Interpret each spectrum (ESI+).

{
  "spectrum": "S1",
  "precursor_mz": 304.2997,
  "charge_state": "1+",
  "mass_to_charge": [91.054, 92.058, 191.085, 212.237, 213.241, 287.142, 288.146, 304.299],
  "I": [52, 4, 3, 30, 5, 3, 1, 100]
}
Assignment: Likely Benzododecinium, CCCCCCCCCCCC[N+](C)(C)Cc1ccccc1 or a close isomer (C21H38N, [M]+). Class: Benzene and substituted derivatives. Confidence 0.80. Observed at 5.1 min.
Chance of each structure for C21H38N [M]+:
- Benzododecinium, CCCCCCCCCCCC[N+](C)(C)Cc1ccccc1, p=0.80
- none of these, p=0.20
Peak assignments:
- m/z 91.054 C7H7+
- m/z 212.237 C14H30N+ loss of C7H8
- m/z 304.299 C21H38N+ (precursor)

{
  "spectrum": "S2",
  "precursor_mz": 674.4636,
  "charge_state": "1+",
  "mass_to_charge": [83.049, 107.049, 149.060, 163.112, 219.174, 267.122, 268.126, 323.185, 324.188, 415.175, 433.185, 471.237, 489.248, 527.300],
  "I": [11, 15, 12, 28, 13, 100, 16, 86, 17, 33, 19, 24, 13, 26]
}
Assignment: [M+NH4]+ of C39H60O8, probably CC(C)(C)c1cc(CCC(=O)OCC(CO)(CO)COC(=O)CCc2cc(C(C)(C)C)c(O)c(C(C)(C)C)c2)cc(C(C)(C)C)c1O. Class: Benzene and substituted derivatives. Confidence 0.75. Observed at 5.6 min.
Chance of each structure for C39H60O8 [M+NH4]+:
- CC(C)(C)c1cc(CCC(=O)OCC(CO)(CO)COC(=O)CCc2cc(C(C)(C)C)c(O)c(C(C)(C)C)c2)cc(C(C)(C)C)c1O, p=0.75
- none of these, p=0.25
Peak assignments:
- m/z 83.049 C5H7O+
- m/z 107.049 C7H7O+ hydroxybenzyl
- m/z 149.060 C9H9O2+
- m/z 163.112 C11H15O+
- m/z 219.174 C15H23O+ from *Cc1cc(C(C)(C)C)c(O)c(C(C)(C)C)c1
- m/z 267.122 C14H19O5+
- m/z 323.185 C18H27O5+
- m/z 433.185 C23H29O8+
- m/z 489.248 C27H37O8+

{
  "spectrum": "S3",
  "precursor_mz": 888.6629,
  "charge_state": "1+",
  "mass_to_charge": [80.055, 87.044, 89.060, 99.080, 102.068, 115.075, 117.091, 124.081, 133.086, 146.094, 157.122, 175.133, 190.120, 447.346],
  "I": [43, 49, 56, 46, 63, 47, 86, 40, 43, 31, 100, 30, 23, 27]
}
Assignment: Tentative composition C45H94NO15+. Another ion of the same compound would help confirm this. Confidence 0.60. Observed at 5.7 min.
Peak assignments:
- m/z 87.044 C4H7O2+
- m/z 89.060 C4H9O2+
- m/z 99.080 C6H11O+
- m/z 115.075 C6H11O2+
- m/z 117.091 C6H13O2+
- m/z 133.086 C6H13O3+
- m/z 157.122 C9H17O2+
- m/z 175.133 C9H19O3+
- m/z 447.346 C28H47O4+

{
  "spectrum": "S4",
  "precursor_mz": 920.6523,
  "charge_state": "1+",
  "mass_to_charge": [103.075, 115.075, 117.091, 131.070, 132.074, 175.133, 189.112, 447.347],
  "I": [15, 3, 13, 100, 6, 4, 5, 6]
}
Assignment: Tentative composition C45H94NO17+. Confidence 0.66. Observed at 5.3 min.
Chance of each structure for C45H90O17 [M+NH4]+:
- CC(O)COC(C)COC(C)COC(C)COC(C)COC(C)COC(C)COC(C)COC(C)COC(C)COC(C)COC(C)COC(C)COC(C)COC(C)C(=O)O (in silico), p=0.12
- CC(O)COC(C)COC(C)COC(C)COC(C)COC(C)COC(C)COC(C)COC(C)COC(C)COC(C)COC(C)COC(C)COC(C)COCCC(=O)O, p=0.05
- none of these, p=0.83
Peak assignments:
- m/z 103.075 C5H11O2+
- m/z 117.091 C6H13O2+
- m/z 131.070 C6H11O3+
- m/z 175.133 C9H19O3+
- m/z 189.112 C9H17O4+
- m/z 447.347 C28H47O4+

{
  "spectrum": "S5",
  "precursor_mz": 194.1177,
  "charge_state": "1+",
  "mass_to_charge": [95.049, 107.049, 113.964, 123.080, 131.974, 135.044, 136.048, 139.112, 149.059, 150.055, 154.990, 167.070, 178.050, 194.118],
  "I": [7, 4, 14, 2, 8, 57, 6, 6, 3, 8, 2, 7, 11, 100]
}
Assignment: C11H16NO2+; most likely C11H15NO2 as [M+H]+. No structure assigned. Confidence 0.72. Observed at 5.1 min.
Peak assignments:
- m/z 95.049 C6H7O+ loss of C5H9NO
- m/z 107.049 C7H7O+ loss of C4H9NO
- m/z 135.044 C8H7O2+ loss of C3H9N
- m/z 139.112 C9H15O+ loss of C2HNO
- m/z 149.059 C9H9O2+ loss of C2H7N
- m/z 150.055 C8H8NO2+ loss of C3H8
- m/z 194.118 C11H16NO2+ (precursor)

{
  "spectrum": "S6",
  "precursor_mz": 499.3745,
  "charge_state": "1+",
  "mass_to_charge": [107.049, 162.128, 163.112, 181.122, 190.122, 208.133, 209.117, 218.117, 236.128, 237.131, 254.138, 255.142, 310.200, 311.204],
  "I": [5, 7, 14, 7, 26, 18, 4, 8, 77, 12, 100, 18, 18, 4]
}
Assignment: Tentative composition C27H51N2O6+. Confidence 0.61. Observed at 5.7 min.
Peak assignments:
- m/z 107.049 C7H7O+
- m/z 162.128 C11H16N+
- m/z 163.112 C11H15O+
- m/z 181.122 C11H17O2+
- m/z 190.122 C12H16NO+
- m/z 208.133 C12H18NO2+
- m/z 209.117 C12H17O3+
- m/z 218.117 C13H16NO2+
- m/z 236.128 C13H18NO3+
- m/z 254.138 C13H20NO4+
- m/z 310.200 C17H28NO4+

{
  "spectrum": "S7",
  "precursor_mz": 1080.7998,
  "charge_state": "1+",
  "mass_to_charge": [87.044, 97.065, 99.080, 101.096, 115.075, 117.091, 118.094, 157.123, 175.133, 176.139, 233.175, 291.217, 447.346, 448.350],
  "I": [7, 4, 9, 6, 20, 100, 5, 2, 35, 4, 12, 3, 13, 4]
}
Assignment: [M+NH4]+ of C54H110O19; best candidate, uncertain: CC(O)COC(C)COC(C)COC(C)COC(C)COC(C)COC(C)COC(C)COC(C)COC(C)COC(C)COC(C)COC(C)COC(C)COC(C)COC(C)COC(C)COC(C)CO. Class: Organooxygen compounds. Confidence 0.63. Observed at 5.6 min.
Chance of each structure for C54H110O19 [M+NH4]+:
- CC(O)COC(C)COC(C)COC(C)COC(C)COC(C)COC(C)COC(C)COC(C)COC(C)COC(C)COC(C)COC(C)COC(C)COC(C)COC(C)COC(C)COC(C)CO, p=0.63
- none of these, p=0.37
Peak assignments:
- m/z 87.044 C4H7O2+
- m/z 97.065 C6H9O+
- m/z 99.080 C6H11O+
- m/z 101.096 C6H13O+
- m/z 115.075 C6H11O2+
- m/z 117.091 C6H13O2+
- m/z 175.133 C9H19O3+
- m/z 233.175 C12H25O4+
- m/z 447.346 C28H47O4+

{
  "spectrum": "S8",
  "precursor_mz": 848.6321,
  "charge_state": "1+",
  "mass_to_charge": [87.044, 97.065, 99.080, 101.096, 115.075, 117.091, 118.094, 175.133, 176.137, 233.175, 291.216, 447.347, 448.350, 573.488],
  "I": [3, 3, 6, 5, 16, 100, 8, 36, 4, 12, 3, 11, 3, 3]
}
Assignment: [M+NH4]+ of C42H86O15, probably CC(O)COC(C)COC(C)COC(C)COC(C)COC(C)COC(C)COC(C)COC(C)COC(C)COC(C)COC(C)COC(C)COC(C)CO. Confidence 0.78. Observed at 5.2 min.
Chance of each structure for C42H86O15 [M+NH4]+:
- CC(O)COC(C)COC(C)COC(C)COC(C)COC(C)COC(C)COC(C)COC(C)COC(C)COC(C)COC(C)COC(C)COC(C)CO, p=0.78
- none of these, p=0.22
Peak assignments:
- m/z 99.080 C6H11O+
- m/z 101.096 C6H13O+
- m/z 115.075 C6H11O2+
- m/z 117.091 C6H13O2+
- m/z 175.133 C9H19O3+
- m/z 233.175 C12H25O4+
- m/z 447.347 C28H47O4+

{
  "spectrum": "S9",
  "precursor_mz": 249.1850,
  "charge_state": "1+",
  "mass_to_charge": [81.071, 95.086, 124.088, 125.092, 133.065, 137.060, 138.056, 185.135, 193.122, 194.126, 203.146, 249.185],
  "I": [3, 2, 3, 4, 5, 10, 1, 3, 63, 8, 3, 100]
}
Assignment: [M+H]+ of C16H24O2, probably 3',5'-Bis(tert-butyl)-4'-hydroxyacetophenone, CC(=O)c1cc(C(C)(C)C)c(O)c(C(C)(C)C)c1. Confidence 0.83. Observed at 5.2 min.
Chance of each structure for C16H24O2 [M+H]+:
- 3',5'-Bis(tert-butyl)-4'-hydroxyacetophenone, CC(=O)c1cc(C(C)(C)C)c(O)c(C(C)(C)C)c1, p=0.83
- 1-(3,5-dibutyl-4-hydroxyphenyl)ethanone, CCCCc1cc(C(C)=O)cc(CCCC)c1O, p=0.04
- none of these, p=0.13
Peak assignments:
- m/z 81.071 C6H9+
- m/z 133.065 C9H9O+
- m/z 137.060 C8H9O2+
- m/z 193.122 C12H17O2+ from *c1cc(C(C)=O)cc(C(C)(C)C)c1O
- m/z 249.185 C16H25O2+ (precursor)

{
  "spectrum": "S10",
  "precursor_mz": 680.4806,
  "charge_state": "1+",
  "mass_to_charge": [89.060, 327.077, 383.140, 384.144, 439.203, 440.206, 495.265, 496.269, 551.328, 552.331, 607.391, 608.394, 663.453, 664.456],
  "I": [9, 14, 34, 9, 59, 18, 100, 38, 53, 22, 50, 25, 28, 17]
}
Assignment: [M+NH4]+ of C42H63O4P, probably Tris(2,4-di-tert-butylphenyl)phosphate, CC(C)(C)c1ccc(OP(=O)(Oc2ccc(C(C)(C)C)cc2C(C)(C)C)Oc2ccc(C(C)(C)C)cc2C(C)(C)C)c(C(C)(C)C)c1. Class: Organic phosphoric acids and derivatives. Confidence 0.83. Observed at 5.9 min.
Chance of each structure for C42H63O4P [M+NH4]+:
- Tris(2,4-di-tert-butylphenyl)phosphate, CC(C)(C)c1ccc(OP(=O)(Oc2ccc(C(C)(C)C)cc2C(C)(C)C)Oc2ccc(C(C)(C)C)cc2C(C)(C)C)c(C(C)(C)C)c1, p=0.83
- none of these, p=0.17
Peak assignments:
- m/z 327.077 C18H16O4P+
- m/z 383.140 C22H24O4P+
- m/z 439.203 C26H32O4P+
- m/z 495.265 C30H40O4P+
- m/z 551.328 C34H48O4P+
- m/z 607.391 C38H56O4P+ loss of C4H11N
- m/z 663.453 C42H64O4P+ loss of NH3

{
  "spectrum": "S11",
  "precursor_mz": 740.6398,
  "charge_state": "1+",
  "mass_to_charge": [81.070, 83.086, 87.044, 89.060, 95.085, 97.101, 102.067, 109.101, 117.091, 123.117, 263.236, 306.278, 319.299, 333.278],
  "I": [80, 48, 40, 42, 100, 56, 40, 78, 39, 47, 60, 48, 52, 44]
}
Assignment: Tentative composition C44H86NO7+. Confidence 0.63. Observed at 5.8 min.
Peak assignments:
- m/z 81.070 C6H9+
- m/z 83.086 C6H11+
- m/z 87.044 C4H7O2+
- m/z 95.085 C7H11+
- m/z 97.101 C7H13+
- m/z 109.101 C8H13+
- m/z 117.091 C6H13O2+
- m/z 123.117 C9H15+
- m/z 263.236 C18H31O+
- m/z 306.278 C20H36NO+
- m/z 319.299 C22H39O+
- m/z 333.278 C22H37O2+

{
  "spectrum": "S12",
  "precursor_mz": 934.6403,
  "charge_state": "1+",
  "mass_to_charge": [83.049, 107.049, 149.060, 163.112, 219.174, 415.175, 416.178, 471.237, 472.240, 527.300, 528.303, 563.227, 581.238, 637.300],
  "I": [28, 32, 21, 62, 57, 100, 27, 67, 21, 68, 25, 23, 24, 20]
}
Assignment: [M+NH4]+ of C56H84O10, probably CC(C)(C)c1cc(CCC(=O)OCC(CO)(COC(=O)CCc2cc(C(C)(C)C)c(O)c(C(C)(C)C)c2)COC(=O)CCc2cc(C(C)(C)C)c(O)c(C(C)(C)C)c2)cc(C(C)(C)C)c1O. Confidence 0.75. Observed at 6.0 min.
Chance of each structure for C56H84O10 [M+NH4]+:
- CC(C)(C)c1cc(CCC(=O)OCC(CO)(COC(=O)CCc2cc(C(C)(C)C)c(O)c(C(C)(C)C)c2)COC(=O)CCc2cc(C(C)(C)C)c(O)c(C(C)(C)C)c2)cc(C(C)(C)C)c1O, p=0.75
- none of these, p=0.25
Peak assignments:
- m/z 83.049 C5H7O+
- m/z 107.049 C7H7O+ hydroxybenzyl
- m/z 149.060 C9H9O2+
- m/z 163.112 C11H15O+
- m/z 219.174 C15H23O+ from *Cc1cc(C(C)(C)C)c(O)c(C(C)(C)C)c1
- m/z 415.175 C23H27O7+
- m/z 471.237 C27H35O7+
- m/z 527.300 C31H43O7+
- m/z 581.238 C32H37O10+
- m/z 637.300 C36H45O10+

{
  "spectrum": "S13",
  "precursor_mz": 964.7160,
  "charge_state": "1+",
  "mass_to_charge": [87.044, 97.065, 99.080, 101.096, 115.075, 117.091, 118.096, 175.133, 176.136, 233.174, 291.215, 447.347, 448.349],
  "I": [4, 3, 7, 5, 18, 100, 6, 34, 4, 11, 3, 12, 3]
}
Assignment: [M+NH4]+ of C48H98O17, probably CC(O)COC(C)COC(C)COC(C)COC(C)COC(C)COC(C)COC(C)COC(C)COC(C)COC(C)COC(C)COC(C)COC(C)COC(C)COC(C)CO. Class: Organooxygen compounds. Confidence 0.75. Observed at 5.4 min.
Chance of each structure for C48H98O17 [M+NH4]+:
- CC(O)COC(C)COC(C)COC(C)COC(C)COC(C)COC(C)COC(C)COC(C)COC(C)COC(C)COC(C)COC(C)COC(C)COC(C)COC(C)CO, p=0.75
- none of these, p=0.25
Peak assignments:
- m/z 87.044 C4H7O2+
- m/z 99.080 C6H11O+
- m/z 101.096 C6H13O+
- m/z 115.075 C6H11O2+
- m/z 117.091 C6H13O2+
- m/z 175.133 C9H19O3+
- m/z 233.174 C12H25O4+
- m/z 447.347 C28H47O4+

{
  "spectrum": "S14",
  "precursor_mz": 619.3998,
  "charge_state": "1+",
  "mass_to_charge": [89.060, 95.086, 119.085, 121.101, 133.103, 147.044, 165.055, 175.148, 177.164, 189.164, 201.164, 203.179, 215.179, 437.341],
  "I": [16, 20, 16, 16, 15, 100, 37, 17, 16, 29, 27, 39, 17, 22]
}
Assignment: Tentatively 3-O-cis-Coumaroylmaslinic acid, CC1(C)CCC2(C(=O)O)CCC3(C)C(=CCC4C5(C)CC(O)C(OC(=O)C=Cc6ccc(O)cc6)C(C)(C)C5CCC43C)C2C1 or a related isomer (C39H54O6, [M+H]+). Class: Prenol lipids. Confidence 0.52. Observed at 5.5 min.
Chance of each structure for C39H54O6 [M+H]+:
- 3-O-cis-Coumaroylmaslinic acid, CC1(C)CCC2(C(=O)O)CCC3(C)C(=CCC4C5(C)CC(O)C(OC(=O)C=Cc6ccc(O)cc6)C(C)(C)C5CCC43C)C2C1, p=0.17
- CC1CCC2(C(=O)O)CCC3(C)C(=CCC4C5(C)CC(O)C(OC(=O)C=Cc6ccc(O)cc6)C(C)(C)C5CCC43C)C2C1C, p=0.09
- none of these, p=0.74
Peak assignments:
- m/z 95.086 C7H11+
- m/z 119.085 C9H11+
- m/z 121.101 C9H13+
- m/z 147.044 C9H7O2+
- m/z 165.055 C9H9O3+
- m/z 175.148 C13H19+
- m/z 177.164 C13H21+
- m/z 189.164 C14H21+
- m/z 201.164 C15H21+
- m/z 203.179 C15H23+
- m/z 215.179 C16H23+
- m/z 437.341 C30H45O2+

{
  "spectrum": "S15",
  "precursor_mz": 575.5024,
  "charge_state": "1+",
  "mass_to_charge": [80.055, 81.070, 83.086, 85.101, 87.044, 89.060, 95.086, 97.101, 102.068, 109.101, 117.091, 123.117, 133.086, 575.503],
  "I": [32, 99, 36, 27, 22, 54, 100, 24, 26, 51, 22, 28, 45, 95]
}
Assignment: Tentative composition C37H67O4+. The call may need more than this one scan. Confidence 0.59. Observed at 5.4 min.
Peak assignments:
- m/z 81.070 C6H9+
- m/z 83.086 C6H11+
- m/z 85.101 C6H13+
- m/z 87.044 C4H7O2+
- m/z 95.086 C7H11+
- m/z 97.101 C7H13+
- m/z 109.101 C8H13+
- m/z 117.091 C6H13O2+
- m/z 123.117 C9H15+
- m/z 575.503 C37H67O4+ (precursor)

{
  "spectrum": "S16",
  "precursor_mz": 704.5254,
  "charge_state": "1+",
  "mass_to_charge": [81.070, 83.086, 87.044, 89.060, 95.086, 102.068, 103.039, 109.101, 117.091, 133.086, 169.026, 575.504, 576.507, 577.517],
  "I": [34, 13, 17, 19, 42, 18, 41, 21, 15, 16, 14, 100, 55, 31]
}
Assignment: C38H75NO8P+; most likely C38H71O8P as [M+NH4]+. No structure assigned. Class: Glycerophospholipids. Confidence 0.92. Observed at 5.3 min.
Chance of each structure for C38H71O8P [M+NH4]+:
- CCCCCC=CCC=CCCCCCCCC(=O)OC(COC(=O)CCCCCCCCCCCCCCC)COP(=O)(O)OC, p=0.30
- CCCCCC=CCC=CCCCCCCCC(=O)OCC(COP(=O)(O)OC)OC(=O)CCCCCCCCCCCCCCC (in silico), p=0.04
- none of these, p=0.66
Peak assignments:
- m/z 81.070 C6H9+
- m/z 83.086 C6H11+
- m/z 87.044 C4H7O2+
- m/z 95.086 C7H11+
- m/z 103.039 C4H7O3+
- m/z 109.101 C8H13+
- m/z 117.091 C6H13O2+
- m/z 169.026 C4H10O5P+
- m/z 575.504 C37H67O4+
- m/z 577.517 C37H69O4+

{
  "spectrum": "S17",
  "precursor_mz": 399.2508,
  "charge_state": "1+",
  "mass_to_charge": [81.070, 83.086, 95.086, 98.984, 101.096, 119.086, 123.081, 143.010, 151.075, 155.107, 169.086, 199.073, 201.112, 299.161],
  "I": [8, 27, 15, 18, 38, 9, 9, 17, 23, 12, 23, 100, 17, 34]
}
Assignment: [M+H]+ of C18H39O7P, probably Tri(butoxyethyl)phosphate, CCCCOCCOP(=O)(OCCOCCCC)OCCOCCCC. Class: Organic phosphoric acids and derivatives. Confidence 0.83. Observed at 5.3 min.
Chance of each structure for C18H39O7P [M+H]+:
- Tri(butoxyethyl)phosphate, CCCCOCCOP(=O)(OCCOCCCC)OCCOCCCC, p=0.83
- none of these, p=0.17
Peak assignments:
- m/z 81.070 C6H9+
- m/z 83.086 C6H11+
- m/z 95.086 C7H11+
- m/z 98.984 H4O4P+
- m/z 101.096 C6H13O+ from *CCOCCCC
- m/z 119.086 C9H11+
- m/z 123.081 C8H11O+
- m/z 143.010 C2H8O5P+
- m/z 151.075 C9H11O2+
- m/z 155.107 C9H15O2+
- m/z 169.086 C9H13O3+
- m/z 199.073 C6H16O5P+
- m/z 201.112 C10H17O4+
- m/z 299.161 C12H28O6P+ from *OP(=O)(OCCOCCCC)OCCOCCCC

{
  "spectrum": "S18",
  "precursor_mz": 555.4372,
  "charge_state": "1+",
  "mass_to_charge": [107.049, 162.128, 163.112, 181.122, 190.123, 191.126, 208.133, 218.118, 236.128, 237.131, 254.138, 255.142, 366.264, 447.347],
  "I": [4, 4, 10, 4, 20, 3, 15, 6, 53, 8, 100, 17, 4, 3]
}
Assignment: Tentative composition C31H59N2O6+. Confidence 0.57. Observed at 5.9 min.
Peak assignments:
- m/z 107.049 C7H7O+
- m/z 162.128 C11H16N+
- m/z 163.112 C11H15O+
- m/z 181.122 C11H17O2+
- m/z 190.123 C12H16NO+
- m/z 208.133 C12H18NO2+
- m/z 218.118 C13H16NO2+
- m/z 236.128 C13H18NO3+
- m/z 254.138 C13H20NO4+

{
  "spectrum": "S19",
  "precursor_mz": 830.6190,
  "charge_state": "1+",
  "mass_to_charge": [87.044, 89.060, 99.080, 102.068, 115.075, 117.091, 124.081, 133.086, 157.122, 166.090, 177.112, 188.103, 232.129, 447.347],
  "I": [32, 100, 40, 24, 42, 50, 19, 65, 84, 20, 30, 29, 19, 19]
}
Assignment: Fragments with one fitting formula: 157.122 C9H17O2+, 133.086 C6H13O3+, 117.091 C6H13O2+, 115.075 C6H11O2+, 99.080 C6H11O+, 89.060 C4H9O2+, 87.044 C4H7O2+. Often a marker: 133.086 (polyethylene glycol unit), 89.060 (polyethylene glycol unit); isomers are possible. No confident formula. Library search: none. Observed at 5.6 min.

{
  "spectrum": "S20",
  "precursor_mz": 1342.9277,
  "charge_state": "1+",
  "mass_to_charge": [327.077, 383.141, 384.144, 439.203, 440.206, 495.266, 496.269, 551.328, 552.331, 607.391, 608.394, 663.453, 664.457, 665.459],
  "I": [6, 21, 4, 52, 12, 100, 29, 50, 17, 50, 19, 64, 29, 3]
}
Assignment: Ion formula C84H130NO8P2+; adduct and structure open. Another ion of the same compound would help confirm this. Some main peaks are unassigned, so the spectrum may be mixed. Observed at 5.9 min.

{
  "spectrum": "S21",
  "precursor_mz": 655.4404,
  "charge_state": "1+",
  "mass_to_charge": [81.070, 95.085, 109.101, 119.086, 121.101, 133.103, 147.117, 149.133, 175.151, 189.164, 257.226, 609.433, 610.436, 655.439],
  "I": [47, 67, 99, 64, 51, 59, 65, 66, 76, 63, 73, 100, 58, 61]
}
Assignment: Neutral losses: CH2O2 to 609.433. Fragments with one fitting formula: 149.133 C11H17+, 147.117 C11H15+, 121.101 C9H13+, 119.086 C9H11+, 109.101 C8H13+, 95.085 C7H11+, 81.070 C6H9+. No confident formula. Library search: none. Observed at 5.5 min.

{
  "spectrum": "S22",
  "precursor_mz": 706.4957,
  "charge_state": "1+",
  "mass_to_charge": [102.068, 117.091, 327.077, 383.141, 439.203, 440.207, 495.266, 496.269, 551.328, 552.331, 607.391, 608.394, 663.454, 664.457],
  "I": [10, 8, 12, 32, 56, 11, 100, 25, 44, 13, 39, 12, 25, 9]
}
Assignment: Fragments with one fitting formula: 117.091 C6H13O2+. Tentative formulas, best first: C37H74NO7P2+ (score 0.13, explains 80%). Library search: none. Observed at 5.9 min.

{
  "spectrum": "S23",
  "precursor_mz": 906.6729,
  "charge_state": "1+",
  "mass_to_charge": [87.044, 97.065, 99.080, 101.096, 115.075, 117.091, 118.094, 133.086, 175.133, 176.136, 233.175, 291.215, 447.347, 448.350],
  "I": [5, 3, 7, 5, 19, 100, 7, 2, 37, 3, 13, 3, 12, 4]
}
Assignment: [M+NH4]+ of C45H92O16, probably CC(O)COC(C)COC(C)COC(C)COC(C)COC(C)COC(C)COC(C)COC(C)COC(C)COC(C)COC(C)COC(C)COC(C)COC(C)CO. Class: Organooxygen compounds. Confidence 0.77. Observed at 5.3 min.
Chance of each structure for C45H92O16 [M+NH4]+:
- CC(O)COC(C)COC(C)COC(C)COC(C)COC(C)COC(C)COC(C)COC(C)COC(C)COC(C)COC(C)COC(C)COC(C)COC(C)CO, p=0.77
- none of these, p=0.23
Peak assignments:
- m/z 87.044 C4H7O2+
- m/z 99.080 C6H11O+
- m/z 101.096 C6H13O+
- m/z 115.075 C6H11O2+
- m/z 117.091 C6H13O2+
- m/z 175.133 C9H19O3+
- m/z 233.175 C12H25O4+
- m/z 447.347 C28H47O4+

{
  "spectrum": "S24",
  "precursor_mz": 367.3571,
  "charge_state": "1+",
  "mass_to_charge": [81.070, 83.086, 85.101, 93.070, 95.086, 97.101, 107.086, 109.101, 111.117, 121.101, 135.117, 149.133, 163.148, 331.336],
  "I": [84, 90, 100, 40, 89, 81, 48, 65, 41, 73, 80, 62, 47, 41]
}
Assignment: A weak lead: FA 24:1, C24H46O2, [M+H]+. Confidence 0.54. Observed at 6.0 min.
Peak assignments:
- m/z 81.070 C6H9+
- m/z 83.086 C6H11+
- m/z 85.101 C6H13+
- m/z 93.070 C7H9+
- m/z 95.086 C7H11+
- m/z 97.101 C7H13+
- m/z 107.086 C8H11+
- m/z 109.101 C8H13+
- m/z 111.117 C8H15+
- m/z 121.101 C9H13+
- m/z 135.117 C10H15+
- m/z 149.133 C11H17+
- m/z 163.148 C12H19+
- m/z 331.336 C24H43+ loss of 2 H2O

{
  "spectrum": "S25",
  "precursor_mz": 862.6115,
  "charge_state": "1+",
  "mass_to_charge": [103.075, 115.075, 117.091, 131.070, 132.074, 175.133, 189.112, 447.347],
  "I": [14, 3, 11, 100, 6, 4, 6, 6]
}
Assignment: Tentative composition C42H88NO16+. Confidence 0.57. Observed at 5.2 min.
Chance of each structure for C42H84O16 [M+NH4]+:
- CC(O)COC(C)COC(C)COC(C)COC(C)COC(C)COC(C)COC(C)COC(C)COC(C)COC(C)COC(C)COC(C)COC(C)C(=O)O (in silico), p=0.08
- CC(O)COC(C)COC(C)COC(C)COC(C)COC(C)COC(C)COC(C)COC(C)COC(C)COC(C)COC(C)COC(C)COCCC(=O)O, p=0.05
- none of these, p=0.87
Peak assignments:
- m/z 103.075 C5H11O2+
- m/z 117.091 C6H13O2+
- m/z 131.070 C6H11O3+
- m/z 175.133 C9H19O3+
- m/z 189.112 C9H17O4+
- m/z 447.347 C28H47O4+

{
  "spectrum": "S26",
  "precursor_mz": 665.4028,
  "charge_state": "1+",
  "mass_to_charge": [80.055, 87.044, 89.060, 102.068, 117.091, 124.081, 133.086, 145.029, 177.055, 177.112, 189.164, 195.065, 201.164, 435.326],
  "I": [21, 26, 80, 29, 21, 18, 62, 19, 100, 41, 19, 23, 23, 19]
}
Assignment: C40H57O8+; most likely C40H56O8 as [M+H]+. No structure assigned. This scan alone may not settle the call. Confidence 0.71. Observed at 5.3 min.
Chance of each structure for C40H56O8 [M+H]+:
- 3-O-trans-Feruloyleuscaphic acid, COc1cc(C=CC(=O)OC2C(O)CC3(C)C(CCC4(C)C3CC=C3C5C(C(=O)O)(CCC(C)C5(C)O)CCC34C)C2(C)C)ccc1O, p=0.10
- COc1cc(C=CC(=O)OCC2(C)C(O)CCC3(C)C2CCC2(C)C3CC=C3C4C(C(=O)O)(CCC(C)C4(C)O)CCC32C)ccc1O, p=0.09
- none of these, p=0.81
Peak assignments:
- m/z 87.044 C4H7O2+
- m/z 117.091 C6H13O2+
- m/z 145.029 C9H5O2+
- m/z 177.055 C10H9O3+
- m/z 189.164 C14H21+
- m/z 195.065 C10H11O4+
- m/z 201.164 C15H21+
- m/z 435.326 C30H43O2+

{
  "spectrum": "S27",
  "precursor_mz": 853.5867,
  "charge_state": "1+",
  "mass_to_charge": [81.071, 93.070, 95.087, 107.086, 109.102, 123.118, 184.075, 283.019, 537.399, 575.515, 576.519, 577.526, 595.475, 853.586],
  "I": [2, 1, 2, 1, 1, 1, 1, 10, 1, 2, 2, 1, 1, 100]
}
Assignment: Ion formula C42H86NaO15+; adduct and structure open. Another ion of the same compound would help confirm this. Observed at 5.2 min.

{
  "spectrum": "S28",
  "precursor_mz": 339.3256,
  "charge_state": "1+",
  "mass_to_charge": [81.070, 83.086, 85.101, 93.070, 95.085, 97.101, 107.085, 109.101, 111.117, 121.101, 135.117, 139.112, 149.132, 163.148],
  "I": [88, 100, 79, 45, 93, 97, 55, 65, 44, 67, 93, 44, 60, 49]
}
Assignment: A weak lead: FA 18:1 ester of butanol, C22H42O2, [M+H]+. Confidence 0.64. Observed at 5.8 min.
Peak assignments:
- m/z 81.070 C6H9+
- m/z 83.086 C6H11+
- m/z 85.101 C6H13+
- m/z 93.070 C7H9+
- m/z 95.085 C7H11+
- m/z 97.101 C7H13+
- m/z 107.085 C8H11+
- m/z 109.101 C8H13+
- m/z 111.117 C8H15+
- m/z 121.101 C9H13+
- m/z 135.117 C10H15+
- m/z 139.112 C9H15O+
- m/z 149.132 C11H17+
- m/z 163.148 C12H19+

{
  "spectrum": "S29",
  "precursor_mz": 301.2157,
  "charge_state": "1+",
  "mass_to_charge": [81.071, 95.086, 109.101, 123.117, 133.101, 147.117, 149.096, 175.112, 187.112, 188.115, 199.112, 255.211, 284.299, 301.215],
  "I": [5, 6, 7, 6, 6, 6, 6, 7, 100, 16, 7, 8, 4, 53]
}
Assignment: C20H29O2+; most likely C20H28O2 as [M+H]+. No structure assigned. Class: Prenol lipids. Confidence 0.85. Observed at 5.2 min.
Peak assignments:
- m/z 95.086 C7H11+
- m/z 109.101 C8H13+
- m/z 123.117 C9H15+
- m/z 133.101 C10H13+
- m/z 147.117 C11H15+
- m/z 149.096 C10H13O+
- m/z 175.112 C12H15O+
- m/z 187.112 C13H15O+
- m/z 199.112 C14H15O+
- m/z 255.211 C19H27+ loss of CH2O2
- m/z 301.215 C20H29O2+ (precursor)

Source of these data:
Organism: Zea mays with Bacillus subtilis
Mass spectrometer: Q-Exactive
Study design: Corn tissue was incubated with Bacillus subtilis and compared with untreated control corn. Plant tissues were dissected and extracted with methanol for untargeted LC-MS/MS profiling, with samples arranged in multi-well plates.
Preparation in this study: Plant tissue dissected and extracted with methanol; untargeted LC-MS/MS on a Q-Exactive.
Material: corn plant tissue
Extract: methanol
Treatment: Bacillus subtilis inoculation
Dataset: Corn-Bacillus Interaction V
Keywords: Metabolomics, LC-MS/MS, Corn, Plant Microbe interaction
